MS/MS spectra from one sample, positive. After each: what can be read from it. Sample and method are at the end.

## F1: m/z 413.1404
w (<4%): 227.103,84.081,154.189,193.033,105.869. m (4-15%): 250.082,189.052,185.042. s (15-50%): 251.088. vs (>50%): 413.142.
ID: Tentatively COc1cc(CC(O)CO)cc(OC)c1OC1OC(CO)C(O)C(O)C1O or a related isomer (C17H26O10, [M+Na]+). Estimated probability 0.61. RT 37 s.
Peaks: 413.142 C17H26NaO10+ (precursor); 251.088 C11H16NaO5+; 250.082 C11H15NaO5+•; 189.052 C9H10NaO3+; 185.042 C6H10NaO5+
Structure candidates for C17H26O10 [M+Na]+, most likely first: COc1cc(CC(O)CO)cc(OC)c1OC1OC(CO)C(O)C(O)C1O: 61%; other: 39%

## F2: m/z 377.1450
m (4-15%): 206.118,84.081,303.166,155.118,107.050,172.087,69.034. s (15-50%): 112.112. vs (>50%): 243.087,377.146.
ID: Likely Riboflavin, Cc1cc2nc3c(=O)[nH]c(=O)nc-3n(CC(O)C(O)C(O)CO)c2cc1C (C17H20N4O6, [M+H]+). Estimated probability 0.87. RT 150 s.
Peaks: 377.146 C17H21N4O6+ (precursor); 243.087 C12H11N4O2+ from *n1c2nc(=O)[nH]c(=O)c-2nc2cc(C)c(C)cc21; 206.118 C12H16NO2+; 172.087 C10H10N3+; 155.118 C8H15N2O+; 112.112 C7H14N+; 107.050 C7H7O+; 84.081 C5H10N+; 69.034 C4H5O+
Structure candidates for C17H20N4O6 [M+H]+, most likely first: Riboflavin, Cc1cc2nc3c(=O)[nH]c(=O)nc-3n(CC(O)C(O)C(O)CO)c2cc1C: 87%; Cc1cccc2c1nc1c(=O)n(C)c(=O)nc-1n2CC(O)C(O)C(O)CO: 3%; other: 10%

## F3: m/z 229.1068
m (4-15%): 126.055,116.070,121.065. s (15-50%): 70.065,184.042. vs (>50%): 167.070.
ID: Fragments with one fitting formula: 70.065 C4H8N+. Possible markers: 70.065 (proline immonium). Formula: undetermined. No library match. RT 44 s.

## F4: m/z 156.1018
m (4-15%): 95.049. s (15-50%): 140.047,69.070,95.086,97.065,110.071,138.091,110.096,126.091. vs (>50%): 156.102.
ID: The ion is C8H14NO2+. Estimated probability 0.99. RT 155 s.
Peaks: 156.102 C8H14NO2+ (precursor); 138.091 C8H12NO+ (loss of H2O); 126.091 C7H12NO+ (loss of CH2O); 110.096 C7H12N+ (loss of CH2O2); 97.065 C6H9O+ (loss of C2H5NO); 95.086 C7H11+ (loss of CH3NO2); 95.049 C6H7O+ (loss of C2H7NO); 69.070 C5H9+ (loss of C3H5NO2)

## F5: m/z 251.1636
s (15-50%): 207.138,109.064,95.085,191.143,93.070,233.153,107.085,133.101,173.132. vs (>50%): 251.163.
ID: Precursor loses H2O to 233.153, C2H4O2 to 191.143. Fragments with one fitting formula: 173.132 C13H17+, 133.101 C10H13+, 109.064 C7H9O+, 107.085 C8H11+, 95.085 C7H11+, 93.070 C7H9+. Formula: undetermined. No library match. RT 142 s.

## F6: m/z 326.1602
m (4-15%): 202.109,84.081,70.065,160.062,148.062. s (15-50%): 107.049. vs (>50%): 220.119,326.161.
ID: Fragments with one fitting formula: 160.062 C7H6N5+, 148.062 C6H6N5+, 107.049 C7H7O+, 84.081 C5H10N+, 70.065 C4H8N+. Formula candidates: C17H20N5O2+, score 0.47; C17H28NOS2+, score 0.30. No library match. RT 29 s.

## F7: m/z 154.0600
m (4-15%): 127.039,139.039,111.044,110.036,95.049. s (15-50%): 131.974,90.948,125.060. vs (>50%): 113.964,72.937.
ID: Fragments with one fitting formula: 111.044 C6H7O2+. Formula: undetermined. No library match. RT 115 s.

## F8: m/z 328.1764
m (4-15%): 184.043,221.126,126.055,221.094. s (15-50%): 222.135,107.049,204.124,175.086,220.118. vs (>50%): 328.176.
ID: Fragments with one fitting formula: 126.055 C6H8NO2+, 107.049 C7H7O+. Formula: undetermined. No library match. RT 128 s.

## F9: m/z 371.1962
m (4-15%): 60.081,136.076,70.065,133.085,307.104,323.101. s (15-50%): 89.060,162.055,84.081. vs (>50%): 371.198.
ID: Tentative composition C21H27N2O4+. Estimated probability 0.79. RT 151 s.
Peaks: 371.198 C21H27N2O4+ (precursor); 162.055 C9H8NO2+; 136.076 C8H10NO+; 84.081 C5H10N+; 70.065 C4H8N+; 60.081 C3H10N+

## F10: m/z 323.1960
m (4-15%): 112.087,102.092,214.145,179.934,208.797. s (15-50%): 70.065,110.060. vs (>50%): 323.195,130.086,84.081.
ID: Tentative composition C17H27N2O4+. Estimated probability 0.73. RT 75 s.
Peaks: 323.195 C17H27N2O4+ (precursor); 214.145 C14H18N2+•; 130.086 C6H12NO2+; 110.060 C6H8NO+; 102.092 C5H12NO+; 84.081 C5H10N+; 70.065 C4H8N+

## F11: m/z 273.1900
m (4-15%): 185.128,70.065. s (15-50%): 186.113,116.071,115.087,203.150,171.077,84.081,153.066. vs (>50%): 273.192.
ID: C12H25N4O3+; most likely C12H24N4O3 as [M+H]+. No structure assigned. Likely class: Carboxylic acids and derivatives. Estimated probability 0.71. RT 37 s.
Peaks: 273.192 C12H25N4O3+ (precursor); 203.150 C8H19N4O2+ (loss of C4H6O); 186.113 C9H16NO3+ (loss of C3H9N3); 185.128 C9H17N2O2+ (loss of C3H8N2O); 171.077 C7H11N2O3+; 116.071 C5H10NO2+; 115.087 C5H11N2O+; 84.081 C5H10N+; 70.065 C4H8N+
Structure candidates for C12H24N4O3 [M+H]+, most likely first: CCCC(=O)NC(CCCNC(=N)N(C)C)C(=O)O (in silico): 6%; CCCC(=O)NC(CCCNC(=NC)NC)C(=O)O: 5%; other: 89%

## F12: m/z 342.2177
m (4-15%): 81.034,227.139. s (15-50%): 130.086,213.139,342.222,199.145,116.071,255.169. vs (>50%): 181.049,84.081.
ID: Fragments with one fitting formula: 130.086 C6H12NO2+, 116.071 C5H10NO2+, 84.081 C5H10N+, 81.034 C5H5O+. Possible markers: 84.081 (lysine or pipecolate immonium). Formula: undetermined. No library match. RT 153 s.

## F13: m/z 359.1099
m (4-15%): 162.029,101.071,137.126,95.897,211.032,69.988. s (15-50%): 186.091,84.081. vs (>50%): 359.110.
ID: Fragments with one fitting formula: 101.071 C4H9N2O+, 84.081 C5H10N+. Possible markers: 84.081 (lysine or pipecolate immonium). Formula: undetermined. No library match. RT 144 s.

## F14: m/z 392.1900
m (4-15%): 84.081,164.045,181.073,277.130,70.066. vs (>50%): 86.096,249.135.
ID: Tentative composition C17H30NO9+. This ion alone may not settle the call. Estimated probability 0.56. RT 140 s.
Peaks: 249.135 C14H19NO3+•

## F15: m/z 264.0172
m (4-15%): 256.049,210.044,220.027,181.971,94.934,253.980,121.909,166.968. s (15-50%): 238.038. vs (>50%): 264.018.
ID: Reads as metal adduct ion. Estimated probability 0.68. RT 100 s.

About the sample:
Sample origin: Homo sapiens
MS platform: Q Exactive
Run details: material: stool; extract: ethanol-water (9:1); method: C18 reverse phase, positive mode, Q Exactive; treatment: sleep restriction/sleep loss; time: visit 1
Data set: ONR Primary - Stool
Keywords: metabolomics, GNPS, Humans, Sleep
